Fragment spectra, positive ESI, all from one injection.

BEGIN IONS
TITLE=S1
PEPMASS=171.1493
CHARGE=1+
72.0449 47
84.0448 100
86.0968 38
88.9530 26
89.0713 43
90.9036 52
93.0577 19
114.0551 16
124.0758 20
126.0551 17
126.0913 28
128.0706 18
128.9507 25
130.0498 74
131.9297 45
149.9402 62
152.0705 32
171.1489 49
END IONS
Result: The ion is C9H19N2O+. This scan alone may not settle the call. Retention time: 5.8 min.

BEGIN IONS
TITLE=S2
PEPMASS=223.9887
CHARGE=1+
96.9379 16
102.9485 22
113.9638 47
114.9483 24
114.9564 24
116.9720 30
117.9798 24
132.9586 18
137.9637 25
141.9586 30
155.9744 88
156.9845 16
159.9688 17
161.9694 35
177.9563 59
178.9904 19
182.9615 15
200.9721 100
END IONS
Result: Reads as inorganic or metal-containing ion. Retention time: 5.9 min.

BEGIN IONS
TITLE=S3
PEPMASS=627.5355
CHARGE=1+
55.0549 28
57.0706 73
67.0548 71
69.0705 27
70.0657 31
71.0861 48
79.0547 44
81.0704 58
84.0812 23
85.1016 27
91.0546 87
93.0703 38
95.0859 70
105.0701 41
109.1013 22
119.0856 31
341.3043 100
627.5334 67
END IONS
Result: Fragments with one fitting formula: 119.0856 C9H11+, 109.1013 C8H13+, 105.0701 C8H9+, 95.0859 C7H11+, 93.0703 C7H9+, 91.0546 C7H7+, 85.1016 C6H13+, 84.0812 C5H10N+, 81.0704 C6H9+, 79.0547 C6H7+, 71.0861 C5H11+, 70.0657 C4H8N+, 69.0705 C5H9+, 67.0548 C5H7+, 57.0706 C4H9+, 55.0549 C4H7+. Retention time: 5.9 min.

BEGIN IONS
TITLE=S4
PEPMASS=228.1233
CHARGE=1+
67.0548 13 C5H7+ (loss of C6H11NO4)
81.0341 8 C5H5O+ (loss of C6H13NO3)
81.0703 10 C6H9+ (loss of C5H9NO4)
84.0812 19 C5H10N+ (loss of C6H8O4)
91.0545 8 C7H7+ (loss of C4H11NO4)
95.0858 9 C7H11+ (loss of C4H7NO4)
96.0811 15 C6H10N+ (loss of C5H8O4)
98.0967 10 C6H12N+ (loss of C5H6O4)
105.0701 9 C8H9+ (loss of C3H9NO4)
116.9519 12
118.9674 17
119.9754 12
124.0867 9
127.0391 15 C6H7O3+ (loss of C5H11NO)
163.9648 20
168.1018 9 C9H14NO2+ (loss of C2H4O2)
210.1119 14 C11H16NO3+ (loss of H2O)
228.1223 100 C11H18NO4+ precursor
END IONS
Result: The ion is C11H18NO4+. This scan alone may not settle the call. Retention time: 5.9 min.

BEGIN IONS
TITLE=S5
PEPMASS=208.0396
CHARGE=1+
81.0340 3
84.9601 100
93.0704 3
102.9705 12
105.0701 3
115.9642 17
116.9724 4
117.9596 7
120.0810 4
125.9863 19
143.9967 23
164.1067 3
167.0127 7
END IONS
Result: Reads as calcium adduct ion (CaC7H10N3O2+). This scan alone may not settle the call. Retention time: 5.9 min.

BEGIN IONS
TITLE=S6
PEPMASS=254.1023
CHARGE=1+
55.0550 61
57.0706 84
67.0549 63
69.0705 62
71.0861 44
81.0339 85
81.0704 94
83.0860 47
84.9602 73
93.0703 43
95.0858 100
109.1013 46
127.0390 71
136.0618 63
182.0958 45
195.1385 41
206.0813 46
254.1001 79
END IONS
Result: Tentative formulas, best first: C12H16NO5+ (score 0.87, explains 76%). The first would be C12H15NO5 as [M+H]+. Under C12H16NO5+: peaks explained: 206.0813 C11H12NO3+, 127.0390 C6H7O3+, 109.1013 C8H13+, 95.0858 C7H11+, 93.0703 C7H9+, 83.0860 C6H11+, 81.0704 C6H9+, 81.0339 C5H5O+, 71.0861 C5H11+, 69.0705 C5H9+, 67.0549 C5H7+, 57.0706 C4H9+, 55.0550 C4H7+. Retention time: 5.9 min.

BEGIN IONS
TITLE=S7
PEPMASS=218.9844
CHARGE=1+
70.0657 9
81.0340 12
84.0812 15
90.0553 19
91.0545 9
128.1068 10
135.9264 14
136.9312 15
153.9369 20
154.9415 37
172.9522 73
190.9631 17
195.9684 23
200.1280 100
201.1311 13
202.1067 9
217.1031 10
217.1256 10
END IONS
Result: Reads as inorganic or metal-containing ion. This scan alone may not settle the call. Retention time: 5.9 min.

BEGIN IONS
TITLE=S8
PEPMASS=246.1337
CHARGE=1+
67.0548 5 C5H7+ (loss of C6H13NO5)
84.0812 31 C5H10N+ (loss of C6H10O5)
85.0652 5 C5H9O+ (loss of C6H11NO4)
91.0546 8 C7H7+ (loss of C4H13NO5)
96.0810 5 C6H10N+ (loss of C5H10O5)
98.0968 8 C6H12N+ (loss of C5H8O5)
113.0347 19
114.0916 5 C6H12NO+ (loss of C5H8O4)
124.0870 42
126.0911 4
142.0320 8
156.1019 15 C8H14NO2+ (loss of C3H6O3)
182.9964 10
201.0070 13
228.1227 39 C11H18NO4+ (loss of H2O)
229.1257 5
230.1384 12
246.1332 100 C11H20NO5+ precursor
END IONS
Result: The ion is C11H20NO5+. This ion alone may not settle the call. Retention time: 5.9 min.

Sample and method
Source: Mus musculus
Instrument: Q Exactive Plus
Health: healthy
Method: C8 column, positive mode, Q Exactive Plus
Material: liver
Strain: C3H/HeJ
Treatment: uninfected, no treatment
Time: 17 days after infection
Dataset: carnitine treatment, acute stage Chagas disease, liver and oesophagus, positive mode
